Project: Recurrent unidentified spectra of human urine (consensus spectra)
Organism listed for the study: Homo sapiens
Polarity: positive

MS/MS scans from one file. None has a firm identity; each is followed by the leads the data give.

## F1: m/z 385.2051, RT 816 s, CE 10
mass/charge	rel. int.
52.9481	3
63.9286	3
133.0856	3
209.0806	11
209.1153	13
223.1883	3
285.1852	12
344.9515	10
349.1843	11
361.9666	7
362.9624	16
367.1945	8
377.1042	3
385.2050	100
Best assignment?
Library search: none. No confident formula. Mass differences fit H2O to 367.1945, 2 H2O to 349.1843.

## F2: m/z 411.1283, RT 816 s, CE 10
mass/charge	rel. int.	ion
130.0411	5
131.8551	5
137.0598	17	C8H9O2+
178.2143	10
204.9365	6
235.0591	12
235.0965	100	C13H15O4+
235.1329	10	C14H19O3+
310.1170	6
313.0917	12	C14H17O8+
337.4172	6
393.1565	8
403.9322	6
411.1284	94	precursor
Best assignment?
C19H23O10+; most likely C19H22O10 as [M+H]+. No structure assigned. This scan alone may not settle the call. Confidence 0.85.

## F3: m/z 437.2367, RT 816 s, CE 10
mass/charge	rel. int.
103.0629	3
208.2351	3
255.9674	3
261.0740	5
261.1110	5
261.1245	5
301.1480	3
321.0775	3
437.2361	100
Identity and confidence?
Best ion formula, uncertain: C18H38NaO10+. This ion alone may not settle the call.

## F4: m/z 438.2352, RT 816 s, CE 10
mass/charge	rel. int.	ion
93.8995	3
195.9776	3
241.0643	5
263.1502	9
288.8273	3
297.2974	2
313.2767	2
329.8254	3
394.2447	59	C19H32N5O4+
402.0269	3
411.0700	3
416.1398	3
433.2438	3
438.2355	100	precursor
Annotation?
C20H32N5O6+; most likely C20H31N5O6 as [M+H]+. No structure assigned. Class: Carboxylic acids and derivatives. This scan alone may not settle the call. Confidence 0.81.

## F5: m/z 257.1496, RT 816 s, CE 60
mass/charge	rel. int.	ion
55.0180	19	C3H3O+
55.0544	41	C4H7+
56.9650	12
65.0388	12	C5H5+
69.0337	35	C4H5O+
83.0606	20	C4H7N2+
84.0446	100	C4H6NO+
85.0286	20	C4H5O2+
92.0496	13	C6H6N+
93.0530	17
108.0446	12	C6H6NO+
109.0480	14
111.0806	14	C7H11O+
130.0501	12	C5H8NO3+
What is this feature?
C12H21N2O4+; most likely C12H20N2O4 as [M+H]+. No structure assigned. Class: Carboxylic acids and derivatives. This ion alone may not settle the call. Confidence 0.90.

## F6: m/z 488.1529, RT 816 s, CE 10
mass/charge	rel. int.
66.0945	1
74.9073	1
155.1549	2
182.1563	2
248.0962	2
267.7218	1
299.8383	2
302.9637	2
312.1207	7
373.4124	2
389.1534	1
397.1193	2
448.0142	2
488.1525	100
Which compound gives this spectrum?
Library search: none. Ranked ion formulas (unconfirmed): C20H30N3O7S2+ (score 0.09, explains 49%). Mass differences fit C6H8O6 to 312.1207. Small ions: 155.1549 C9H19N2+.

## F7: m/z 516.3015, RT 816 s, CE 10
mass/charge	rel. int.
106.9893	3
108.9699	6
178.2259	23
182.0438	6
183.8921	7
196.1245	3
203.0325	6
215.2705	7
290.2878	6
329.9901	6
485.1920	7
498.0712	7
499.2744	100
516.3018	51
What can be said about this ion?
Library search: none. No confident formula. Mass differences fit NH3 to 499.2744.

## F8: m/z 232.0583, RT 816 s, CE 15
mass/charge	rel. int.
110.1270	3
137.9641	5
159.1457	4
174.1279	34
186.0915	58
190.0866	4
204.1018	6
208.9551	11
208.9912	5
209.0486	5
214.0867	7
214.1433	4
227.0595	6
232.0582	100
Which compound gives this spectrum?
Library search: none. No confident formula.

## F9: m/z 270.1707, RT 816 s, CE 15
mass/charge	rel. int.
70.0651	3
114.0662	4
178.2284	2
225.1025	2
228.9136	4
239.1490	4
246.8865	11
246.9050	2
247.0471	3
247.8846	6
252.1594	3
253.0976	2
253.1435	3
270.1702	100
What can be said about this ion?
Best ion formula, uncertain: C14H24NO4+. This scan alone may not settle the call.

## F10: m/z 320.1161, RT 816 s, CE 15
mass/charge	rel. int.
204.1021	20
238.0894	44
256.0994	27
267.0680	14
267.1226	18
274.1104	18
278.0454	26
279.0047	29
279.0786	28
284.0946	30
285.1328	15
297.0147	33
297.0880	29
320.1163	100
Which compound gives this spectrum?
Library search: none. No confident formula. Mass differences fit 2 H2O to 284.0946, CH2O2 to 274.1104, CH2O2 + H2O to 256.0994.

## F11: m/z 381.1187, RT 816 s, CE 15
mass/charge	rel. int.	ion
136.0484	4
139.0672	3
169.1228	3
187.1333	3
199.0210	2
205.0862	100	C12H13O3+
205.1339	4
223.0280	4
241.0391	3
245.0144	2
335.0125	3
358.0291	3
363.0325	3
381.1171	35	precursor
What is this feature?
Best ion formula, uncertain: C18H21O9+. Confidence 0.69.

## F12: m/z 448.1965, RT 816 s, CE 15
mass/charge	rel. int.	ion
178.2246	3
181.8006	3
183.0804	37	C13H11O+
221.8103	3
237.1475	3
272.0905	4
272.1643	60	C17H22NO2+
327.9897	3
351.1971	3
359.1122	100	C19H19O7+
359.1384	4
413.5037	3
430.1419	3
448.1965	44	precursor
What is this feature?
Best ion formula, uncertain: C23H30NO8+. Confidence 0.59.

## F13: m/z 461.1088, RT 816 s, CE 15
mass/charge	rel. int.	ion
59.0363	4
63.9030	2
80.9858	4
103.0392	5	C4H7O3+
116.0351	4
178.2277	8
201.9241	4
223.7579	4
285.0761	100	C16H13O5+
364.9676	4
461.1080	15	precursor
Identity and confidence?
Best ion formula, uncertain: C22H21O11+. This scan alone may not settle the call. Confidence 0.87.

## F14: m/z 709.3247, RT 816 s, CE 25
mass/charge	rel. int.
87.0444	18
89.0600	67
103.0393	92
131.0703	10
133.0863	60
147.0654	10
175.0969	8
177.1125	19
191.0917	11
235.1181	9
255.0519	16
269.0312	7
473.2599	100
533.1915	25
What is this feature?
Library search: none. No confident formula. Small ions: 147.0654 C6H11O4+, 133.0863 C6H13O3+, 131.0703 C6H11O3+, 103.0393 C4H7O3+, 89.0600 C4H9O2+, 87.0444 C4H7O2+.

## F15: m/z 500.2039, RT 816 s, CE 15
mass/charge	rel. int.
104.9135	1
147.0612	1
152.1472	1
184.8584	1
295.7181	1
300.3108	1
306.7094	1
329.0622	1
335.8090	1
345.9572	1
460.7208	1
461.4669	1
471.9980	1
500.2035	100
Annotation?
Composition C25H30N3O8+; not identified further. This scan alone may not settle the call.

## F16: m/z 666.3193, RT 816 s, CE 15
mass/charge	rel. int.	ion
89.0597	7	C4H9O2+
100.0660	4
103.0392	7	C4H7O3+
133.0860	12	C6H13O3+
177.1122	4
205.1496	4
235.1180	7	C10H19O6+
275.6998	4
394.7126	4
427.2550	7	C19H39O10+
457.7950	4
473.2599	100	C20H41O12+
605.5129	4
666.3202	14	precursor
Which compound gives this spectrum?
Best ion formula, uncertain: C26H52NO18+. Confidence 0.73.
Candidates for C26H48O18 [M+NH4]+, with the chance of each: O=C(COCCOCCOCCOCCOCCOCCOCCOCCOCCO)OC1OC(C(=O)O)C(O)C(O)C1O (in silico) (0.16) | not listed (0.84)

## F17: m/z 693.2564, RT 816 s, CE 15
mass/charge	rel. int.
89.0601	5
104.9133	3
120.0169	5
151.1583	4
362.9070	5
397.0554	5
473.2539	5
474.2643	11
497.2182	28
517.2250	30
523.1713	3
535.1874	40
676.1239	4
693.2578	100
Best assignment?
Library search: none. Ranked ion formulas (unconfirmed): C38H37N4O9+ (score 0.10, explains 80%). Mass differences fit C6H8O6 to 517.2250. Small ions: 89.0601 C4H9O2+.

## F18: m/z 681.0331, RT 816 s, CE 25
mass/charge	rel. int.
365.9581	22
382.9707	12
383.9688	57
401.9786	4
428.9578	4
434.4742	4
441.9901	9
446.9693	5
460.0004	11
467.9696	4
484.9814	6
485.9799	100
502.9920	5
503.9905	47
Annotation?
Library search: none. Ranked ion formulas (unconfirmed): C25H17N2O21+ (score 0.17, explains 91%).

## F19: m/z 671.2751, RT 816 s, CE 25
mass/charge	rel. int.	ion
142.8483	3
188.9476	3
205.2416	3
208.9245	3
323.7417	3
325.0502	3
339.3326	3
348.1658	3
385.1902	3
495.2420	100	C20H40NaO12+
544.1497	3
557.6625	3
647.8044	3
671.2764	4	precursor
What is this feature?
Best ion formula, uncertain: C26H48NaO18+. This ion alone may not settle the call. Confidence 0.72.

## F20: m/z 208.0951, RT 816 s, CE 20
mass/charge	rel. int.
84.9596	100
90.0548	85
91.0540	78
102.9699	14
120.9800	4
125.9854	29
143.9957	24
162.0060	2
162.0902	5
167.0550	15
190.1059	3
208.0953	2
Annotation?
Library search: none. No confident formula. Small ions: 91.0540 C7H7+, 90.0548 C3H8NO2+.

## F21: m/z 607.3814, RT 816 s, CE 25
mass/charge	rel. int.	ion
197.1281	20	C10H17N2O2+
213.1236	100	C10H17N2O3+
262.1964	5
296.1968	52	C15H26N3O3+
304.8169	6
361.3995	6
367.2710	15	C19H35N4O3+
395.2652	35	C20H35N4O4+
429.4209	6
443.8210	6
471.4545	5
486.9359	5
518.6041	5
519.6194	6
Identity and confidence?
[M+H]+ of C30H50N6O7; a weak lead is CC(C)C(NC(=O)C1CCCN1)C(=O)NC(C(=O)NC(C(=O)N1CCCC1C(=O)N1CCCC1C(=O)O)C(C)C)C(C)C or something close to it. Confidence 0.61.
Candidates for C30H50N6O7 [M+H]+, with the chance of each: CC(C)C(NC(=O)C1CCCN1)C(=O)NC(C(=O)NC(C(=O)N1CCCC1C(=O)N1CCCC1C(=O)O)C(C)C)C(C)C (0.61) | CC(C)C(N)C(=O)N1CCCC1C(=O)NC(C(=O)NC(C(=O)N1CCCC1C(=O)N1CCCC1C(=O)O)C(C)C)C(C)C (in silico) (0.04) | not listed (0.35)

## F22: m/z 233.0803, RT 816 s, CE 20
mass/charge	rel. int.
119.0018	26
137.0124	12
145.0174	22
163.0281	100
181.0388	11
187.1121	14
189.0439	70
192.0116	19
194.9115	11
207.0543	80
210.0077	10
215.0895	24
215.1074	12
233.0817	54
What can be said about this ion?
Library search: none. No confident formula.

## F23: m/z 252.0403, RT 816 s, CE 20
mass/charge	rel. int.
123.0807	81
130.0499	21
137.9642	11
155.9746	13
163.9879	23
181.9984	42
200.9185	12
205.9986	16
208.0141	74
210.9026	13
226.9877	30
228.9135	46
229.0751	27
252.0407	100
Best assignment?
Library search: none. No confident formula. Mass differences fit C2H6O to 205.9986.

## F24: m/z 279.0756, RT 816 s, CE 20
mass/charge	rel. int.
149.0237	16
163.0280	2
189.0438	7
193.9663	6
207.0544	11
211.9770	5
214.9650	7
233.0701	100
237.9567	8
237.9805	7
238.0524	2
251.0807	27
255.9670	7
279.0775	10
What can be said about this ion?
Reads as metal adduct ion. Confidence 0.60.

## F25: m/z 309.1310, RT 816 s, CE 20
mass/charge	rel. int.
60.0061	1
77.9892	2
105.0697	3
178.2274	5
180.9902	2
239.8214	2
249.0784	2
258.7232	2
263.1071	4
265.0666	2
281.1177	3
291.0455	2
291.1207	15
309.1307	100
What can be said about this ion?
Best ion formula, uncertain: C14H22NaO6+.

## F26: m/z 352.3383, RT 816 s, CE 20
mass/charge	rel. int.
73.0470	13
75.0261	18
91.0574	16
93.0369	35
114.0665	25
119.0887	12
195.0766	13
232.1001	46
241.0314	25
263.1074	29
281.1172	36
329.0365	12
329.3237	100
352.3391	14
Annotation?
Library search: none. No confident formula. Small ions: 114.0665 C4H8N3O+.

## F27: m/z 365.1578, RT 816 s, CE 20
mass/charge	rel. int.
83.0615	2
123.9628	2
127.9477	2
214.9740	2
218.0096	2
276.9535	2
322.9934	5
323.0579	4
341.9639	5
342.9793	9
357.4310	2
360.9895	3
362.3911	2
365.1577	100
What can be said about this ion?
Composition C14H30KO8+; not identified further. This ion alone may not settle the call.

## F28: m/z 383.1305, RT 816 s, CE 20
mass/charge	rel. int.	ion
148.9877	2
185.0469	3
189.0890	3
189.1271	2
203.0575	5
207.0992	100	C10H16NaO3+
207.1380	4	C13H19O2+
279.0791	4
289.0897	2
297.0893	4
339.0407	3
339.0786	3
365.0211	2
383.1316	19	precursor
Best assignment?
C16H24NaO9+; most likely C16H24O9 as [M+Na]+. No structure assigned. This scan alone may not settle the call. Confidence 0.92.
Candidates for C16H24O9 [M+Na]+, with the chance of each: CC(=CC1C(C(=O)OC2OC(C(=O)O)C(O)C(O)C2O)C1(C)C)CO (0.11) | not listed (0.89)

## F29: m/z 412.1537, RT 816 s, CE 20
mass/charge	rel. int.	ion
101.0826	4
116.1026	4
120.0811	7	C8H10N+
129.0946	4
144.0445	4
150.0588	16	C5H12NO2S+
178.2261	4
204.9332	4
213.8540	4
235.1080	100	C12H15N2O3+
236.1265	4
263.1029	33	C13H15N2O4+
297.1275	4
368.1977	14
Best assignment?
Likely Asp-Phe-Met, CSCCC(NC(=O)C(Cc1ccccc1)NC(=O)C(N)CC(=O)O)C(=O)O or a close isomer (C18H25N3O6S, [M+H]+). Confidence 0.74.
Candidates for C18H25N3O6S [M+H]+, with the chance of each: Asp-Phe-Met, CSCCC(NC(=O)C(Cc1ccccc1)NC(=O)C(N)CC(=O)O)C(=O)O (0.74) | Phe-Asp-Met, CSCCC(NC(=O)C(CC(=O)O)NC(=O)C(N)Cc1ccccc1)C(=O)O (0.04) | not listed (0.22)
